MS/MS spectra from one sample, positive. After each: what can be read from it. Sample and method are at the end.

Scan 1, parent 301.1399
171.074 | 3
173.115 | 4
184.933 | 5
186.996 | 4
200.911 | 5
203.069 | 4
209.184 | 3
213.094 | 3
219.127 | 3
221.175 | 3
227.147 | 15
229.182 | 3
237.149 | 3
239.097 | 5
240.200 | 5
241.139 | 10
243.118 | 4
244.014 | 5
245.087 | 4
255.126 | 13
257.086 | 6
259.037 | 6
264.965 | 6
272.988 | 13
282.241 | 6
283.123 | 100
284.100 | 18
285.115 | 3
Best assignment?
Best ion formula, uncertain: C16H22NaO4+. Some main peaks are unassigned, so the spectrum may be mixed. tR 24 s.

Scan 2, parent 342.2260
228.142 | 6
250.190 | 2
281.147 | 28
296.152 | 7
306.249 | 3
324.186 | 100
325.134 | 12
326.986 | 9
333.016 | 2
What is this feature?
Best ion formula, uncertain: C18H32NO5+. This scan alone may not settle the call. Some main peaks are unassigned, so the spectrum may be mixed. tR 436 s.

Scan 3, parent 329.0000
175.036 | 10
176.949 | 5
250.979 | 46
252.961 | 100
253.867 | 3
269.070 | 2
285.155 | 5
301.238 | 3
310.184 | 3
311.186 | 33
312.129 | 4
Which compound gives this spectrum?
Reads as inorganic or metal-containing ion. This scan alone may not settle the call. tR 176 s.

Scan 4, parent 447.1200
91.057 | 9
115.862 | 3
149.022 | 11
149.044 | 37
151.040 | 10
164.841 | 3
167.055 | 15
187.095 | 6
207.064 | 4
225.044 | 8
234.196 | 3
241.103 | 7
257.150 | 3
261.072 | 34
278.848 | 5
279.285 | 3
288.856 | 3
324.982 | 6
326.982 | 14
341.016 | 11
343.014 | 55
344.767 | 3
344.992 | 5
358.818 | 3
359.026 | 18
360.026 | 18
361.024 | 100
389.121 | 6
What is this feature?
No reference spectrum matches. Formula candidates: C21H23N2O7S+ (score 0.47, explains 64%). By mass alone: 149.044 C5H9O5+. tR 12 s.

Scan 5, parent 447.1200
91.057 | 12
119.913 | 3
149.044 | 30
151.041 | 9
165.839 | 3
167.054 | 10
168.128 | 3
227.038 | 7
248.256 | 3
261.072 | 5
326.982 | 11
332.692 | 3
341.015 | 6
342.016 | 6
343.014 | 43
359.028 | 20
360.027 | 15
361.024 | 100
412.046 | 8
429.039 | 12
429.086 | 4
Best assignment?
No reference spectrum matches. Formula candidates: C21H23N2O7S+ (score 0.40, explains 58%). tR 152 s.

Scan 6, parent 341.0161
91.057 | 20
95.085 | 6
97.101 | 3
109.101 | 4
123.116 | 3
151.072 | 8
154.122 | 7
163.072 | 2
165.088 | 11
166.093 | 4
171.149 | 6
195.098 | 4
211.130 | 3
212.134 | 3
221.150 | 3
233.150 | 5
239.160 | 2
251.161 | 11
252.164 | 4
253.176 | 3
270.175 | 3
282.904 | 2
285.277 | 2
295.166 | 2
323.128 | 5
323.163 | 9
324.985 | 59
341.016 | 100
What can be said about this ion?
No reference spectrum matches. No confident formula. By mass alone: 123.116 C9H15+, 109.101 C8H13+, 97.101 C7H13+, 95.085 C7H11+. tR 456 s.

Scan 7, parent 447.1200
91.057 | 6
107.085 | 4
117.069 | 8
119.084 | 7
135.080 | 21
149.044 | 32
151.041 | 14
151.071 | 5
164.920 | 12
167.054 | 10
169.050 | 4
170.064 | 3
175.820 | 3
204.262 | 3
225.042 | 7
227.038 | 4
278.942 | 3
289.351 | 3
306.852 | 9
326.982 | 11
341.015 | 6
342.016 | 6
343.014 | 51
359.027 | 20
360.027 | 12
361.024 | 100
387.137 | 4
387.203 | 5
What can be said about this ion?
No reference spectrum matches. Formula candidates: C21H23N2O7S+ (score 0.58, explains 71%). Top candidate: [M+H]+ of C21H22N2O7S. If C21H23N2O7S+: fragments: 225.042 C7H13O6S+, 167.054 C5H11O6+, 151.071 C4H11N2O4+, 149.044 C5H9O5+, 135.080 C9H11O+, 119.084 C9H11+, 117.069 C9H9+, 107.085 C8H11+, 91.057 C4H11S+. tR 292 s.

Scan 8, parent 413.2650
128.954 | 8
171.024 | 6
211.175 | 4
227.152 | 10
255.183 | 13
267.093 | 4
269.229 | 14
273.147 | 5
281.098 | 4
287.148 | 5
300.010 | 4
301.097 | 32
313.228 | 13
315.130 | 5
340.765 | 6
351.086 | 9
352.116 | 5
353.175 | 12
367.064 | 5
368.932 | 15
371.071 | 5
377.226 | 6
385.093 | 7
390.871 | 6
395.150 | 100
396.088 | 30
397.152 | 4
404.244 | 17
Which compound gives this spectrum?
The ion is C24H38NaO4+. This scan alone may not settle the call. Some main peaks are unassigned, so the spectrum may be mixed. tR 23 s.

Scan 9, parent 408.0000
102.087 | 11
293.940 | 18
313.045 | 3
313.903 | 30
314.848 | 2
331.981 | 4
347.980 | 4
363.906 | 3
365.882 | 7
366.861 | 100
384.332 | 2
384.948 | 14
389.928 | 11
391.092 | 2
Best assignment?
Reads as inorganic or metal-containing ion. tR 309 s.

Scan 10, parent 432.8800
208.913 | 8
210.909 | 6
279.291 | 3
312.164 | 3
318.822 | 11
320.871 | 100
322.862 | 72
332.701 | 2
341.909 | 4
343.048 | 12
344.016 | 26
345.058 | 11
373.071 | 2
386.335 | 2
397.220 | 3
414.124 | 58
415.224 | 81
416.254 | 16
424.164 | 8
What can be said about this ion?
Reads as inorganic or metal-containing ion. This scan alone may not settle the call. tR 120 s.

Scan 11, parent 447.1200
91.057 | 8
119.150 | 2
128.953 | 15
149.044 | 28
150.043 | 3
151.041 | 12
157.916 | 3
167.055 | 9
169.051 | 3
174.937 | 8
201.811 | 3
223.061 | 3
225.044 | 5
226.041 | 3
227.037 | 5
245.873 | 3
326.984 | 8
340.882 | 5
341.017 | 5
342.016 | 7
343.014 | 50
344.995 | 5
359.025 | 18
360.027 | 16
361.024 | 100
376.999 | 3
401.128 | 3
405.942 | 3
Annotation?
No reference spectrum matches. No confident formula. tR 223 s.

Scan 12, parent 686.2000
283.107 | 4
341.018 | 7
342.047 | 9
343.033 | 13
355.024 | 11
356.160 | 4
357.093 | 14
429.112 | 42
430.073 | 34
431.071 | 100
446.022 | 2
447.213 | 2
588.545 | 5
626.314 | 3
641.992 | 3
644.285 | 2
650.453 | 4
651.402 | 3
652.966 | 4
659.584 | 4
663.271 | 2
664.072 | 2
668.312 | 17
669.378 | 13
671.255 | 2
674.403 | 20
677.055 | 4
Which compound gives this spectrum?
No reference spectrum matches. Formula candidates: C24H42NNaO18P+ (score 0.13, explains 62%). tR 188 s.

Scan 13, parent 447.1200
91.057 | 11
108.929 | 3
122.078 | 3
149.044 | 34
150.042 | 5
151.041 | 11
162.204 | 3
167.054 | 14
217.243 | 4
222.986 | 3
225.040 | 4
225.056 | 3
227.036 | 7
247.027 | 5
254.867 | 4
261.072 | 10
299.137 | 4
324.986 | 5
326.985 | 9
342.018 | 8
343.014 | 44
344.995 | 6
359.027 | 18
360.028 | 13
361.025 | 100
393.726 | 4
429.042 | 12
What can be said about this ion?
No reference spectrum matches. Formula candidates: C21H23N2O7S+ (score 0.61, explains 73%). Top candidate: [M+H]+ of C21H22N2O7S. If C21H23N2O7S+: main product ions: 299.137 C17H19N2O3+, 261.072 C18H13S+, 247.027 C9H11O6S+, 227.036 C10H11O4S+, 167.054 C5H11O6+, 149.044 C5H9O5+, 91.057 C4H11S+. tR 83 s.

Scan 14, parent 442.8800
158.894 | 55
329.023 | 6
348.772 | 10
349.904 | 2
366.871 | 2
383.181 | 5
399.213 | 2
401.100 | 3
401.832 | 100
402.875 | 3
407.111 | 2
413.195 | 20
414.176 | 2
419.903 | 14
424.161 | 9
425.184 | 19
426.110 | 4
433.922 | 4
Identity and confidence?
Reads as inorganic or metal-containing ion. This scan alone may not settle the call. tR 370 s.

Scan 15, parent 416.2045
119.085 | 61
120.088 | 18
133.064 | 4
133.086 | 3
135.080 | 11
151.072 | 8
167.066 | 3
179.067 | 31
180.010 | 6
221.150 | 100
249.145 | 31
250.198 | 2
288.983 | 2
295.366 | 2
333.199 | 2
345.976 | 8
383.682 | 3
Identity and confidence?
Best ion formula, uncertain: C23H30NO6+. This scan alone may not settle the call. Some main peaks are unassigned, so the spectrum may be mixed. tR 513 s.

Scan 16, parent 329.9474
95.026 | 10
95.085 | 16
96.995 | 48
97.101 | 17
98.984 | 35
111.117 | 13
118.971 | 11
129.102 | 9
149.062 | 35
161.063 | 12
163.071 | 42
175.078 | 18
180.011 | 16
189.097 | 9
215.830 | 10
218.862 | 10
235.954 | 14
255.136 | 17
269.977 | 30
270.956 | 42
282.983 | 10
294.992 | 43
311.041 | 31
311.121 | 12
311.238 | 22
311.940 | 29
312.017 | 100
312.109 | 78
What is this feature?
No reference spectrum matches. No confident formula. By mass alone: 111.117 C8H15+, 97.101 C7H13+, 95.085 C7H11+. tR 340 s.

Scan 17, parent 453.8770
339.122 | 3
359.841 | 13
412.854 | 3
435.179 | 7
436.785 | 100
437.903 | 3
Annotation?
Reads as inorganic or metal-containing ion. This scan alone may not settle the call. tR 366 s.

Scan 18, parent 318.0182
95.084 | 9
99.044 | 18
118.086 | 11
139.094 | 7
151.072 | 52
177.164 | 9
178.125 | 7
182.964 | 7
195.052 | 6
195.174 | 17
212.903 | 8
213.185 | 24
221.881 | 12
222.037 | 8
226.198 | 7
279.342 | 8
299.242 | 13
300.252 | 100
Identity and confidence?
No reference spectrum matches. No confident formula. By mass alone: 99.044 C5H7O2+. tR 374 s.

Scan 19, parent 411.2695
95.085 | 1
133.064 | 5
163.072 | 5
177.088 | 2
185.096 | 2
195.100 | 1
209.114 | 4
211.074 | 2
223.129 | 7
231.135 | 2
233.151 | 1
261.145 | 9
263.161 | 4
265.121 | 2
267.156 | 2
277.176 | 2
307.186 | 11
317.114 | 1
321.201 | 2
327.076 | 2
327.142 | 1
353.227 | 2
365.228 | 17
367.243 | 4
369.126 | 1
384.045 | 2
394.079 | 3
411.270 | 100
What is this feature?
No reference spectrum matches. Formula candidates: C21H40NaO6+ (score 0.09, explains 70%). Neutral losses: C2H6O to 365.228. By mass alone: 95.085 C7H11+. tR 471 s.

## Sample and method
Species: Homo sapiens
Instrument: LTQ Orbitrap Velos
Preparation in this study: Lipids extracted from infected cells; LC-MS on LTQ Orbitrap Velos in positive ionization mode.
Material: cells
Time: 12 h post-infection
Method: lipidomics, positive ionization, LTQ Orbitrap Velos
Treatment: mock infection
Strain: 2B4
Dose: MOI 5
Project: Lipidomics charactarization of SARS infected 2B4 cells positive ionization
